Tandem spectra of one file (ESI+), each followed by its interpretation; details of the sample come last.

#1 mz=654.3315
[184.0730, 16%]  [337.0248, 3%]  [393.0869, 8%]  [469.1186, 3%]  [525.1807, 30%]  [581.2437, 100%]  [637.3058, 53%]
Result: Best ion formula, uncertain: C33H54NO8P2+. Elutes at 16.2 min.

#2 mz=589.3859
[71.0856, 4%][C5H11+]  [85.1012, 4%][C6H13+]  [89.0597, 4%]  [93.0698, 2%]  [121.0647, 37%][C8H9O+]  [124.9998, 14%][C2H6O4P+]  [133.0859, 4%]  [147.0803, 5%][C10H11O+]  [165.0909, 55%][C10H13O2+]  [169.0259, 17%][C4H10O5P+]  [187.0365, 3%]  [209.1171, 7%][C12H17O3+]  [213.0520, 4%][C6H14O6P+]  [247.2052, 4%][C17H27O+]  [257.0782, 5%][C8H18O7P+]  [291.2316, 12%][C19H31O2+]  [351.1200, 100%][C14H24O8P+]  [477.2599, 13%][C23H42O8P+]
Result: C31H58O8P+; most likely C31H57O8P as [M+H]+. No structure assigned. Elutes at 16.2 min.

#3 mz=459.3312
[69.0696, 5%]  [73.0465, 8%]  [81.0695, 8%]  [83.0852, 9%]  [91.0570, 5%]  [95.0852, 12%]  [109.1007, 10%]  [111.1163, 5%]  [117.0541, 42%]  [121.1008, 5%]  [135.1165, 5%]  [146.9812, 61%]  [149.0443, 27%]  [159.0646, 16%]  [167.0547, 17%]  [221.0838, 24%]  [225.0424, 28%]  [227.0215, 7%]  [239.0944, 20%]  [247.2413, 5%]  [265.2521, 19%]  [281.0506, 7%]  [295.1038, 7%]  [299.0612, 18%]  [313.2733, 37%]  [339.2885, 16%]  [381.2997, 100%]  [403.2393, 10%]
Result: Mass differences fit C6H10O4 to 313.2733. Low-mass fragments fit 159.0646 C7H11O4+, 149.0443 C5H9O5+, 121.1008 C9H13+, 117.0541 C5H9O3+, 109.1007 C8H13+, 95.0852 C7H11+, 83.0852 C6H11+, 81.0695 C6H9+, 69.0696 C5H9+. Elutes at 16.2 min.

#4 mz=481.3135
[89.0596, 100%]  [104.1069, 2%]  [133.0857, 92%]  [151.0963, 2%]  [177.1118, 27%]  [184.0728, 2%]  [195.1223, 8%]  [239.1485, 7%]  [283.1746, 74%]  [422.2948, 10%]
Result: Best ion formula, uncertain: C23H47NO7P+. What was isolated is the M+1 isotope of that ion. Elutes at 16.2 min.

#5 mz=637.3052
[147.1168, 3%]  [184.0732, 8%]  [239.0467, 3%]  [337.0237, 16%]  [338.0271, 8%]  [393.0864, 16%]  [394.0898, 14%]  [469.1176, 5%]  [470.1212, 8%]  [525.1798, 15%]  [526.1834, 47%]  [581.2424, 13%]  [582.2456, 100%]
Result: Best ion formula, uncertain: C33H51O8P2+. This ion alone may not settle the call. Elutes at 16.2 min.

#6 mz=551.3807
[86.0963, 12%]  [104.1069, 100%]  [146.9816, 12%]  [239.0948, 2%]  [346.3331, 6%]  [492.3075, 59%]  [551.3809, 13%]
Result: Low-mass fragments fit 104.1069 C5H14NO+, 86.0963 C5H12N+. Elutes at 16.2 min.

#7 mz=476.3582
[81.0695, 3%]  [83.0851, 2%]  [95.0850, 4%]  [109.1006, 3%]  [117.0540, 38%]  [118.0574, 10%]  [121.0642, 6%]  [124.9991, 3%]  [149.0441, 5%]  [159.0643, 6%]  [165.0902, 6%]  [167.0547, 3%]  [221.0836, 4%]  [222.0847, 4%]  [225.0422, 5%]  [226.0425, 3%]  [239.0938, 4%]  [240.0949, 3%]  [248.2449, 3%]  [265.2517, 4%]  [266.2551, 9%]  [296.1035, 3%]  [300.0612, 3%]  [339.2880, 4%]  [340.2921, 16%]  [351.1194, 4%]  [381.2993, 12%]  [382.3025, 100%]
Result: Likely siloxane background ion. This scan alone may not settle the call. Elutes at 16.3 min.

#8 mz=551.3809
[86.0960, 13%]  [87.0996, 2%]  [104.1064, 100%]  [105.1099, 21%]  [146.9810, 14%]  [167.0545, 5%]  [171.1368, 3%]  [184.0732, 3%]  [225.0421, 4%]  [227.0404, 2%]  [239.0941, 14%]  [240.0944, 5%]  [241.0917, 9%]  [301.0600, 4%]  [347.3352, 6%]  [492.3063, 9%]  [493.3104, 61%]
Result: Low-mass fragments fit 104.1064 C5H14NO+, 86.0960 C5H12N+. Elutes at 16.3 min.

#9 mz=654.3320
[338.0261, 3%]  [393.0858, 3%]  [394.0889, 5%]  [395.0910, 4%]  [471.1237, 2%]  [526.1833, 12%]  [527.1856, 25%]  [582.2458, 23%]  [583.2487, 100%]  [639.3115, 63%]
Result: Best ion formula, uncertain: C33H54NO8P2+. This scan alone may not settle the call. Elutes at 16.3 min.

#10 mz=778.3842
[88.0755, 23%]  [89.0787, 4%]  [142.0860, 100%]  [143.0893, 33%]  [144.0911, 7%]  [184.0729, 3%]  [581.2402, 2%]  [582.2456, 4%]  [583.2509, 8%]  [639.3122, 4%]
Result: Low-mass fragments fit 142.0860 C7H12NO2+, 88.0755 C4H10NO+. Elutes at 16.3 min.

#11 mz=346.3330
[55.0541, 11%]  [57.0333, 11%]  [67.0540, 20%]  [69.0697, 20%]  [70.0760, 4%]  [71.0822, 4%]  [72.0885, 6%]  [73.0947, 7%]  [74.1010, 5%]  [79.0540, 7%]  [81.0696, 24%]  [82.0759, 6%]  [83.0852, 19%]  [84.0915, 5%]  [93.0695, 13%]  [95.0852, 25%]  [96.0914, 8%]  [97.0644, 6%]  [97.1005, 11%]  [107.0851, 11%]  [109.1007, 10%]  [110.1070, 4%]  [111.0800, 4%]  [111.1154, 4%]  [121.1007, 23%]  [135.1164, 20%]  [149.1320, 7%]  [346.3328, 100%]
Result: Low-mass fragments fit 135.1164 C10H15+, 121.1007 C9H13+, 111.0800 C7H11O+, 109.1007 C8H13+, 107.0851 C8H11+, 97.1005 C7H13+, 97.0644 C6H9O+, 95.0852 C7H11+, 93.0695 C7H9+, 83.0852 C6H11+, 81.0696 C6H9+, 79.0540 C6H7+, 69.0697 C5H9+, 67.0540 C5H7+, 57.0333 C3H5O+, 55.0541 C4H7+. Elutes at 16.3 min.

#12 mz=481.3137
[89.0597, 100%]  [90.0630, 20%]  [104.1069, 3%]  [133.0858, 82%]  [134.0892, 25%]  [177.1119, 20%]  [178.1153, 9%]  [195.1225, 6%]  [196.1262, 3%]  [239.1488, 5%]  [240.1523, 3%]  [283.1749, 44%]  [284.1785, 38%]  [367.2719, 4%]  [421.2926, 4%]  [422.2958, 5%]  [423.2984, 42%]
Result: Best ion formula, uncertain: C23H47NO7P+. What was isolated is the M+1 isotope of that ion. Elutes at 16.3 min.

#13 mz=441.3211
[67.0540, 21%][C5H7+]  [69.0697, 28%][C5H9+]  [81.0697, 36%][C6H9+]  [82.0731, 13%]  [83.0853, 32%][C6H11+]  [84.0888, 15%]  [95.0853, 47%][C7H11+]  [96.0886, 19%]  [97.1009, 30%][C7H13+]  [98.1042, 13%]  [109.1010, 30%][C8H13+]  [110.1044, 17%]  [111.1168, 12%][C8H15+]  [117.0543, 15%][C5H9O3+]  [121.1009, 22%][C9H13+]  [122.1044, 12%]  [123.1167, 13%][C9H15+]  [135.1165, 21%][C10H15+]  [149.0447, 16%][C5H9O5+]  [159.0650, 100%][C7H11O4+]  [160.0684, 63%]  [161.0696, 39%]  [221.0844, 42%]  [239.0953, 33%]  [265.2531, 16%]  [266.2565, 24%]  [267.2594, 28%]  [383.3074, 67%]
Result: C25H45O6+; most likely C25H44O6 as [M+H]+. No structure assigned. Class: Glycerolipids. Elutes at 16.3 min.

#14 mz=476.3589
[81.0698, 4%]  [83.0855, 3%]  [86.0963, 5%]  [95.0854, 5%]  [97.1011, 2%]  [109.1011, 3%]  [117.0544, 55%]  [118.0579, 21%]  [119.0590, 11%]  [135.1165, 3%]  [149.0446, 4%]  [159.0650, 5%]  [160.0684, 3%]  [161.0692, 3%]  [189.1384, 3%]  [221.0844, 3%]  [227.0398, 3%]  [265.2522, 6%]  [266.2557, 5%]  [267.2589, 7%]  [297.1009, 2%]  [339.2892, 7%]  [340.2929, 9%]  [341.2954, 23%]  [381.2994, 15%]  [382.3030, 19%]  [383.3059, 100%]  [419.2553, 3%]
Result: Likely siloxane background ion. This scan alone may not settle the call. Elutes at 16.3 min.

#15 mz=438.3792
[89.0594, 100%]  [133.0855, 94%]  [151.0959, 10%][C6H15O4+]  [177.1116, 14%]  [195.1221, 8%][C8H19O5+]  [239.1483, 85%][C10H23O6+]
Result: C23H52NO6+; most likely C23H48O6 as [M+NH4]+. No structure assigned. Class: Organooxygen compounds. Elutes at 16.4 min.
Chance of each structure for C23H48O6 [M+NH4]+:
- 2-[2-[2-[2-(2-tridecoxyethoxy)ethoxy]ethoxy]ethoxy]ethanol, CCCCCCCCCCCCCOCCOCCOCCOCCOCCO, p=20%
- CCCCCCCCCCCC(C)OCCOCCOCCOCCOCCO (in silico), p=11%
- other, p=69%

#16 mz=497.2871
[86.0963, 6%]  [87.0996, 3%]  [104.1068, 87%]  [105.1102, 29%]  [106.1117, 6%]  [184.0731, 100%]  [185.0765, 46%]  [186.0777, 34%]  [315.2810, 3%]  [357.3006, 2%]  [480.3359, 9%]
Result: Low-mass fragments fit 104.1068 C5H14NO+, 86.0963 C5H12N+. Elutes at 16.4 min.

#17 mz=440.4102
[57.0336, 6%][C3H5O+]  [57.0699, 5%][C4H9+]  [67.0543, 11%][C5H7+]  [69.0699, 17%][C5H9+]  [71.0856, 5%][C5H11+]  [81.0699, 24%][C6H9+]  [83.0855, 22%][C6H11+]  [93.0699, 4%][C7H9+]  [95.0855, 34%][C7H11+]  [97.1012, 23%][C7H13+]  [99.0440, 7%][C5H7O2+]  [107.0855, 6%][C8H11+]  [109.1011, 23%][C8H13+]  [111.1168, 9%][C8H15+]  [117.0546, 12%][C5H9O3+]  [121.1011, 19%][C9H13+]  [123.1168, 9%][C9H15+]  [135.1168, 19%][C10H15+]  [149.1325, 10%][C11H17+]  [151.1481, 5%][C11H19+]  [159.0651, 100%]  [163.1481, 5%][C12H19+]  [165.1637, 5%][C12H21+]  [247.2421, 14%]  [265.2527, 39%][C18H33O+]  [284.2668, 5%]  [341.3244, 17%]  [381.3000, 45%]
Result: Ion formula C27H54NO3+; adduct and structure open. This scan alone may not settle the call. Elutes at 16.4 min.

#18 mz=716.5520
[87.0438, 8%][C4H7O2+]  [89.0595, 100%][C4H9O2+]  [90.0629, 11%]  [131.0697, 4%]  [133.0857, 87%][C6H13O3+]  [134.0889, 18%]  [141.8572, 2%]  [177.1118, 19%][C8H17O4+]  [178.1153, 8%]  [184.0732, 10%][C9H12O4+•]  [221.1375, 4%][C10H21O5+]  [503.3044, 5%][C22H47O12+]  [504.3086, 8%]
Result: C36H78NO12+; most likely C36H74O12 as [M+NH4]+. No structure assigned. Class: Organooxygen compounds. Elutes at 16.4 min.
Chance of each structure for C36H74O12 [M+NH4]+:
- CCCCCCCCCCCCCCOCCOCCOCCOCCOCCOCCOCCOCCOCCOCCOCCO, p=46%
- other, p=54%

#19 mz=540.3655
[86.0965, 8%][C5H12N+]  [94.9559, 5%]  [104.1067, 100%][C5H14NO+]  [105.1100, 28%]  [184.0729, 77%][C5H15NO4P+]  [185.0767, 20%]  [349.3757, 5%]  [451.3852, 5%]
Result: C26H55NO8P+; most likely C26H54NO8P as [M+H]+. No structure assigned. Elutes at 16.4 min.

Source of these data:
Organism: Homo sapiens
Mass spectrometer: Orbitrap Eclipse
Preparation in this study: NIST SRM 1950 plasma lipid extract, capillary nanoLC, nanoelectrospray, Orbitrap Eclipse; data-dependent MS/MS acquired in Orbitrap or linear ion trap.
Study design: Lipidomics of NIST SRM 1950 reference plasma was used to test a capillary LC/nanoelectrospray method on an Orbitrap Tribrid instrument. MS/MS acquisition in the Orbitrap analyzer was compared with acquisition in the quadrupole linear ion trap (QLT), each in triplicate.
Sample metadata: material: plasma (NIST SRM 1950 reference material)
Study: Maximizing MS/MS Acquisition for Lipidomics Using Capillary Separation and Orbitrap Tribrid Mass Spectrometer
